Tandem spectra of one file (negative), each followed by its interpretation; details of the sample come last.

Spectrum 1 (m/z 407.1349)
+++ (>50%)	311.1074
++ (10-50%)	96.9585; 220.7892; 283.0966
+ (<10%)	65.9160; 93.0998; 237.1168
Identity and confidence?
Composition C20H23O9-; not identified further. This ion alone may not settle the call. Some main peaks are unassigned, so the spectrum may be mixed.

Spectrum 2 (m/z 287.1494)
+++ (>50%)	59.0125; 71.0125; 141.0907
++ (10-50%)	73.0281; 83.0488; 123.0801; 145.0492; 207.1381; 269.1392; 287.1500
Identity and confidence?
Composition C14H23O6-; not identified further.

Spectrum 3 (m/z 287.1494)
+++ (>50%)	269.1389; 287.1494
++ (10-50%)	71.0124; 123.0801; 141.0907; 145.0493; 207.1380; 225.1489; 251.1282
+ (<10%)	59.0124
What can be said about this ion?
Likely the lipid FA 14:2;O4 (C14H24O6, [M-H]-).

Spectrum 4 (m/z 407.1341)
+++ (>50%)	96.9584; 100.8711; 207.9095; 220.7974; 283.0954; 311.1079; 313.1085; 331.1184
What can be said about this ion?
Composition C20H23O9-; not identified further. This ion alone may not settle the call. Some main peaks are unassigned, so the spectrum may be mixed.

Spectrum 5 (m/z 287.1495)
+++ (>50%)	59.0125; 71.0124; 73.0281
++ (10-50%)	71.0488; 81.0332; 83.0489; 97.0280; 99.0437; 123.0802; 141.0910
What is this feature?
Composition C14H23O6-; not identified further.

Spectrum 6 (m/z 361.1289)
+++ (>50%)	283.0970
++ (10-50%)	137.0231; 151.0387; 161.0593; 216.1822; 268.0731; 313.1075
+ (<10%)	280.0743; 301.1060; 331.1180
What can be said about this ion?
[M-H]- of C19H22O7; a weak lead is 7-Hydroxytaxiresinol, COc1cc(C(O)C2COC(c3ccc(O)c(O)c3)C2CO)ccc1O or something close to it.

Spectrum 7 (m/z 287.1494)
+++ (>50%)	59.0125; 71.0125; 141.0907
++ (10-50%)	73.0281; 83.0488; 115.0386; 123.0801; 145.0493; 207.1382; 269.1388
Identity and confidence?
Composition C14H23O6-; not identified further.

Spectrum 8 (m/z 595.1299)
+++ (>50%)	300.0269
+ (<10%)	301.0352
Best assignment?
Likely formula C26H28O16 ([M-H]-, ion C26H27O16-). (p = 0.71).
Annotated peaks: 300.0269: C15H8O7-•
Chance of each structure for C26H28O16 [M-H]-: Quercetin 3-sambubioside, O=c1c(OC2OC(CO)C(O)C(O)C2OC2OCC(O)C(O)C2O)c(-c2ccc(O)c(O)c2)oc2cc(O)cc(O)c12 0.27; O=c1c(OC2OC(CO)C(O)C(OC3OCC(O)(CO)C3O)C2O)c(-c2ccc(O)c(O)c2)oc2cc(O)cc(O)c12 0.07; O=c1c(OC2OC(CO)C(O)C(O)C2OC2OCC(O)(CO)C2O)c(-c2ccc(O)c(O)c2)oc2cc(O)cc(O)c12 0.07; Quercetin-3-O-vicianoside, O=c1c(OC2OC(COC3OCC(O)C(O)C3O)C(O)C(O)C2O)c(-c2ccc(O)c(O)c2)oc2cc(O)cc(O)c12 0.04; not listed 0.55

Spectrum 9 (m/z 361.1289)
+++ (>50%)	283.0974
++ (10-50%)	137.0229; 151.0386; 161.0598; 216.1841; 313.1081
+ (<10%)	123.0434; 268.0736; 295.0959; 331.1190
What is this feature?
[M-H]- of C19H22O7; a weak lead is 7-Hydroxytaxiresinol, COc1cc(C(O)C2COC(c3ccc(O)c(O)c3)C2CO)ccc1O or something close to it. Likely class: Furanoid lignans. (p = 0.52).
Annotated peaks: 331.1190: C18H19O6- (CH2O lost); 313.1081: C18H17O5- (CH4O2 lost); 283.0974: C17H15O4- (C2H6O3 lost)
Chance of each structure for C19H22O7 [M-H]-: 7-Hydroxytaxiresinol, COc1cc(C(O)C2COC(c3ccc(O)c(O)c3)C2CO)ccc1O 0.24; COc1cc(C2OCC(C(O)c3ccc(O)c(O)c3)C2CO)ccc1O 0.05; not listed 0.71

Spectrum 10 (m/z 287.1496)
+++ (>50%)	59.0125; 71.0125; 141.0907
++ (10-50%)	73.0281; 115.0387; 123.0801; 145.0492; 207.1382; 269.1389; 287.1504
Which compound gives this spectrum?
Composition C14H23O6-; not identified further.

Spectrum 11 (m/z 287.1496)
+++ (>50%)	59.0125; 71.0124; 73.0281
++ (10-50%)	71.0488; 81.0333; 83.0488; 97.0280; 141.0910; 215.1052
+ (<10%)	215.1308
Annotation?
Composition C14H23O6-; not identified further.

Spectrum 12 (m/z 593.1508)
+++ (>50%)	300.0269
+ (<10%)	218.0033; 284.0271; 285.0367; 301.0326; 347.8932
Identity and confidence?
Ion formula probably C27H29O15-. (p = 0.74).
Annotated peaks: 300.0269: C15H8O7-•
Chance of each structure for C27H30O15 [M-H]-: quercetin-O-deoxyhexosyl-deoxyhexoside, CC1OC(OC2C(Oc3c(-c4ccc(O)c(O)c4)oc4cc(O)cc(O)c4c3=O)OC(C)C(O)C2O)C(O)C(O)C1O 0.20; CC1OC(OC2C(C)OC(Oc3c(-c4ccc(O)c(O)c4)oc4cc(O)cc(O)c4c3=O)C(O)C2O)C(O)C(O)C1O 0.07; COC1C(O)C(C)OC(OCC2(O)COC(Oc3c(-c4ccc(O)c(O)c4)oc4cc(O)cc(O)c4c3=O)C2O)C1O 0.04; not listed 0.69

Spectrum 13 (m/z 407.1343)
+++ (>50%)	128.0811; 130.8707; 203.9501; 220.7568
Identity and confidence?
Composition C20H23O9-; not identified further. This ion alone may not settle the call. Some main peaks are unassigned, so the spectrum may be mixed.

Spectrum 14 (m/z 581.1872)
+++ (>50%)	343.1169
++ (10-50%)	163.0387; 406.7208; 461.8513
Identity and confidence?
Ion formula probably C27H33O14-.

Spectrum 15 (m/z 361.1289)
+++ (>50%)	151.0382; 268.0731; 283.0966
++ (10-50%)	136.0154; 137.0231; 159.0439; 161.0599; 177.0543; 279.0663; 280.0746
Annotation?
[M-H]- of C19H22O7; a weak lead is 7-Hydroxytaxiresinol, COc1cc(C(O)C2COC(c3ccc(O)c(O)c3)C2CO)ccc1O or something close to it. Likely class: Furanoid lignans. (p = 0.51).
Annotated peaks: 283.0966: C17H15O4- (C2H6O3 lost); 280.0746: C17H12O4-•; 279.0663: C17H11O4- (C2H10O3 lost); 268.0731: C16H12O4-•; 161.0599: C10H9O2-
Chance of each structure for C19H22O7 [M-H]-: 7-Hydroxytaxiresinol, COc1cc(C(O)C2COC(c3ccc(O)c(O)c3)C2CO)ccc1O 0.07; COc1cc(C2OCC(C(O)c3ccc(O)c(O)c3)C2CO)ccc1O 0.06; not listed 0.87

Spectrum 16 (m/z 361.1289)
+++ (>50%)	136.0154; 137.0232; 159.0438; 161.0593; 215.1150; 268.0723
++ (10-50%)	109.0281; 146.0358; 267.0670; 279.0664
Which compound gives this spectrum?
Composition C19H21O7-; not identified further.

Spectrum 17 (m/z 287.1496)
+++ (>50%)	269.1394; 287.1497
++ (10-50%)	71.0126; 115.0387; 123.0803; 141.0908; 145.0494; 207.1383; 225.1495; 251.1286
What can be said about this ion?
Likely the lipid FA 14:2;O4 (C14H24O6, [M-H]-). (p = 0.81).
Annotated peaks: 287.1497: C14H23O6- precursor; 269.1394: C14H21O5- (H2O lost); 251.1286: C14H19O4- (2 H2O lost); 225.1495: C13H21O3- (CH2O3 lost); 207.1383: C13H19O2- (CH4O4 lost)

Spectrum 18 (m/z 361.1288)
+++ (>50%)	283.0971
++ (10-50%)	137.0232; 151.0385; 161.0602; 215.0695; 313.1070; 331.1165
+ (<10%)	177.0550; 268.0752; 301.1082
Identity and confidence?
[M-H]- of C19H22O7; a weak lead is 7-Hydroxytaxiresinol, COc1cc(C(O)C2COC(c3ccc(O)c(O)c3)C2CO)ccc1O or something close to it.

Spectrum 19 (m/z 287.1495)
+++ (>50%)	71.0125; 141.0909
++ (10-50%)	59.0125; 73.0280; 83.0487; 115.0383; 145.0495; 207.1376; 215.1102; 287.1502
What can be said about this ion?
Composition C14H23O6-; not identified further.

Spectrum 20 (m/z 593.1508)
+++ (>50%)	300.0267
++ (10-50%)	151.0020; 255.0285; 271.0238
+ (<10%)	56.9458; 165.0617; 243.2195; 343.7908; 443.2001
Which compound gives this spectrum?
Likely formula C27H30O15 ([M-H]-, ion C27H29O15-). Likely class: Flavonoids. (p = 0.97).
Annotated peaks: 300.0267: C15H8O7-•
Chance of each structure for C27H30O15 [M-H]-: quercetin-O-deoxyhexosyl-deoxyhexoside, CC1OC(OC2C(Oc3c(-c4ccc(O)c(O)c4)oc4cc(O)cc(O)c4c3=O)OC(C)C(O)C2O)C(O)C(O)C1O 0.13; not listed 0.87

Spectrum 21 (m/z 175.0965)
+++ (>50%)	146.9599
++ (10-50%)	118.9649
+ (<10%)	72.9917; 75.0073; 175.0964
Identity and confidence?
Reads as inorganic or metal-containing ion. This scan alone may not settle the call. (p = 0.78).

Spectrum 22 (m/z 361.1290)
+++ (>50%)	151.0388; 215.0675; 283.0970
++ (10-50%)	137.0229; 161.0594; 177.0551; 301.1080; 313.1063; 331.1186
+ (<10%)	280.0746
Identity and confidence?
Composition C19H21O7-; not identified further.

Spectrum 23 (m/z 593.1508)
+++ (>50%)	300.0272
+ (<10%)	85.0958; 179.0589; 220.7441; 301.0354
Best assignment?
Likely formula C27H30O15 ([M-H]-, ion C27H29O15-). (p = 0.71).
Annotated peaks: 301.0354: C15H9O7-; 300.0272: C15H8O7-•
Chance of each structure for C27H30O15 [M-H]-: quercetin-O-deoxyhexosyl-deoxyhexoside, CC1OC(OC2C(Oc3c(-c4ccc(O)c(O)c4)oc4cc(O)cc(O)c4c3=O)OC(C)C(O)C2O)C(O)C(O)C1O 0.30; CC1OC(OC2C(C)OC(Oc3c(-c4ccc(O)c(O)c4)oc4cc(O)cc(O)c4c3=O)C(O)C2O)C(O)C(O)C1O 0.09; COC1C(O)C(C)OC(OCC2(O)COC(Oc3c(-c4ccc(O)c(O)c4)oc4cc(O)cc(O)c4c3=O)C2O)C1O 0.05; CC1OC(OCC2CC(O)C(O)C(Oc3c(-c4ccc(O)c(O)c4)oc4cc(O)cc(O)c4c3=O)O2)C(O)C(O)C1O 0.04; CC1CC(O)C(O)C(OCC2OC(Oc3c(-c4ccc(O)c(O)c4)oc4cc(O)cc(O)c4c3=O)C(O)C(O)C2O)O1 0.04; not listed 0.48

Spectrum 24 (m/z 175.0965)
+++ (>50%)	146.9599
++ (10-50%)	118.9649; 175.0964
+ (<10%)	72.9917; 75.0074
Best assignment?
Reads as inorganic or metal-containing ion. This scan alone may not settle the call. (p = 0.78).

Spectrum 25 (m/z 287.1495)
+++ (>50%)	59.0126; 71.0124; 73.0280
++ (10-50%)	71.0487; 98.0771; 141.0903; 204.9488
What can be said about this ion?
Likely formula C14H24O6 ([M-H]-, ion C14H23O6-).

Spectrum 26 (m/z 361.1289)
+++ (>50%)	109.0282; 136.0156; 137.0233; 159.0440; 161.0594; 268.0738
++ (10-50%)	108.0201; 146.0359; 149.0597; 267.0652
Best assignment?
Composition C19H21O7-; not identified further.

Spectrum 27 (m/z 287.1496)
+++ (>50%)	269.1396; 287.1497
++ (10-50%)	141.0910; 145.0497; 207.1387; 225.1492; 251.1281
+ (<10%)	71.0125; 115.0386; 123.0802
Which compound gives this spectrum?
Likely the lipid FA 14:2;O4 (C14H24O6, [M-H]-). (p = 0.80).
Annotated peaks: 287.1497: C14H23O6- precursor; 269.1396: C14H21O5- (H2O lost); 251.1281: C14H19O4- (2 H2O lost); 225.1492: C13H21O3- (CH2O3 lost); 207.1387: C13H19O2- (CH4O4 lost); 145.0497: C6H9O4-

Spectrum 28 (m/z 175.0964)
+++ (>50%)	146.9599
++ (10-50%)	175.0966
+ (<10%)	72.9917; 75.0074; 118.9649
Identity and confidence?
Reads as inorganic or metal-containing ion. This scan alone may not settle the call. (p = 0.78).

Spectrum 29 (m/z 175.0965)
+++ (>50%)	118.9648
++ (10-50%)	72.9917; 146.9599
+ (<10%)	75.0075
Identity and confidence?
Reads as inorganic or metal-containing ion. (p = 0.80).

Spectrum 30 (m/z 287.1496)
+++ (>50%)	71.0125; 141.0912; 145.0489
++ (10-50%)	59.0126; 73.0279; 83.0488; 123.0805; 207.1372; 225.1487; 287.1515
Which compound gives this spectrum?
Composition C14H23O6-; not identified further.

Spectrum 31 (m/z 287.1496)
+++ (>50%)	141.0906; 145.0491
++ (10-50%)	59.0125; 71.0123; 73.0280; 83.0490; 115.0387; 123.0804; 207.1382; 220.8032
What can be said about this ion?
Composition C14H23O6-; not identified further. Some main peaks are unassigned, so the spectrum may be mixed.

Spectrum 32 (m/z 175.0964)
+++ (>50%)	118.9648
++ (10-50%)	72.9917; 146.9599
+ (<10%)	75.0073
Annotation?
Reads as inorganic or metal-containing ion. (p = 0.80).

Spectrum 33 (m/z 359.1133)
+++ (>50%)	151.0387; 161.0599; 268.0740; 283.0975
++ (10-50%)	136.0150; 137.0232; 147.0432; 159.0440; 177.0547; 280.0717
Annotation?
Composition C19H19O7-; not identified further.

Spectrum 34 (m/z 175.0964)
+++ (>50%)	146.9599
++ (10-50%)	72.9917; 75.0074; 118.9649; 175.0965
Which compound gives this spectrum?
Reads as inorganic or metal-containing ion. This scan alone may not settle the call. (p = 0.78).
